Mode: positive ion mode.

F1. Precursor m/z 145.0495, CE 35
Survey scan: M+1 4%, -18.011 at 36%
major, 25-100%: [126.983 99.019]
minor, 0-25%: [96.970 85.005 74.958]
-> Tentative composition C6H9O4+. Much of the strong signal is not assigned to this ion. RT 10.8 min.

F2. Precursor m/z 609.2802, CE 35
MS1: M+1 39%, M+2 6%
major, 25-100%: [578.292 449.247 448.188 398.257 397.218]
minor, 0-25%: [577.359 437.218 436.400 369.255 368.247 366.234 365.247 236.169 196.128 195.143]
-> Tentatively Reserpine, COC(=O)C1C2CC3c4[nH]c5cc(OC)ccc5c4CCN3CC2CC(OC(=O)c2cc(OC)c(OC)c(OC)c2)C1OC (C33H40N2O9, [M+H]+). (p = 0.56). RT 11.4 min.
Assigned peaks: m/z 437.218 C23H33O8+
Structure candidates for C33H40N2O9 [M+H]+, most likely first: Reserpine, COC(=O)C1C2CC3c4[nH]c5cc(OC)ccc5c4CCN3CC2CC(OC(=O)c2cc(OC)c(OC)c(OC)c2)C1OC (0.56) | none of these (0.44)

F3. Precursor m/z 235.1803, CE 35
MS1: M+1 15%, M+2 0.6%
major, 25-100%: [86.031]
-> Tentative composition C14H23N2O+. This scan alone may not settle the call. Much of the strong signal is not assigned to this ion. RT 11.9 min.

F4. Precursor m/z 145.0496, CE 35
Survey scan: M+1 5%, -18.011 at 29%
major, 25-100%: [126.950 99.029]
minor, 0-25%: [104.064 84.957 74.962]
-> Tentative composition C6H9O4+. Much of the strong signal is not assigned to this ion. RT 13.1 min.

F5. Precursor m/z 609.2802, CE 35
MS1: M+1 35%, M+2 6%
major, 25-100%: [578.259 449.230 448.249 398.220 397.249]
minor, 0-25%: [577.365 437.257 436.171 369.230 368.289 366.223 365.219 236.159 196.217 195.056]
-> Tentatively Reserpine, COC(=O)C1C2CC3c4[nH]c5cc(OC)ccc5c4CCN3CC2CC(OC(=O)c2cc(OC)c(OC)c(OC)c2)C1OC (C33H40N2O9, [M+H]+). This scan alone may not settle the call. (p = 0.52). RT 14.5 min.
Assigned peaks: m/z 195.056 C12H7N2O+ | m/z 366.223 C27H28N+ | m/z 448.249 C28H34NO4+
Structure candidates for C33H40N2O9 [M+H]+, most likely first: Reserpine, COC(=O)C1C2CC3c4[nH]c5cc(OC)ccc5c4CCN3CC2CC(OC(=O)c2cc(OC)c(OC)c(OC)c2)C1OC (0.52) | Methoserpidine, COC(=O)C1C2CC3c4[nH]c5ccc(OC)cc5c4CCN3CC2CC(OC(=O)c2cc(OC)c(OC)c(OC)c2)C1OC (0.13) | none of these (0.35)

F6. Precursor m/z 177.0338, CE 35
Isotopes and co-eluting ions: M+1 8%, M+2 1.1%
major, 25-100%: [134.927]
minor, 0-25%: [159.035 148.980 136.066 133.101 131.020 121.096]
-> Likely inorganic or metal-containing ion. This scan alone may not settle the call. (p = 0.78). RT 15.5 min.

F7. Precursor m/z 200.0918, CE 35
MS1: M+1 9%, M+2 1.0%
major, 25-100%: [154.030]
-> Tentative composition C9H14NO4+. This scan alone may not settle the call. Much of the strong signal is not assigned to this ion. RT 17.2 min.

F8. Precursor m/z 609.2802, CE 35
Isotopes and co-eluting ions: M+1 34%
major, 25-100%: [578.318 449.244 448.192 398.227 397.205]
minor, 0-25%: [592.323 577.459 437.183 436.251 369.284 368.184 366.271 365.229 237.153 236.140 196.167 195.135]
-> Tentative composition C33H41N2O9+. (p = 0.52). RT 39.7 min.
Assigned peaks: m/z 195.135 C7H19N2O4+ | m/z 368.184 C22H26NO4+

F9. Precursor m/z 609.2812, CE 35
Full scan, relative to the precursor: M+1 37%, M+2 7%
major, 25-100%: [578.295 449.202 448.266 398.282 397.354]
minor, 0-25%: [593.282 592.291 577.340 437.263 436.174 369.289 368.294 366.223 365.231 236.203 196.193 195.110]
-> Tentatively Reserpine, COC(=O)C1C2CC3c4[nH]c5cc(OC)ccc5c4CCN3CC2CC(OC(=O)c2cc(OC)c(OC)c(OC)c2)C1OC (C33H40N2O9, [M+H]+). This scan alone may not settle the call. (p = 0.52). RT 50.0 min.
Assigned peaks: m/z 236.203 C15H26NO+ | m/z 366.223 C27H28N+ | m/z 398.282 C29H36N+ | m/z 436.174 C25H26NO6+
Structure candidates for C33H40N2O9 [M+H]+, most likely first: Reserpine, COC(=O)C1C2CC3c4[nH]c5cc(OC)ccc5c4CCN3CC2CC(OC(=O)c2cc(OC)c(OC)c(OC)c2)C1OC (0.52) | Methoserpidine, COC(=O)C1C2CC3c4[nH]c5ccc(OC)cc5c4CCN3CC2CC(OC(=O)c2cc(OC)c(OC)c(OC)c2)C1OC (0.05) | none of these (0.43)

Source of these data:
Listed for the study as a whole: Jatropha curcas, blank sample
Acquired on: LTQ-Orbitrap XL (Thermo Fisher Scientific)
Sample metadata: isolate: KDRI2022_SE15_JC0003; tissue: fruit; organism: Jatropha curcas; dev stage: stage 3
Dataset: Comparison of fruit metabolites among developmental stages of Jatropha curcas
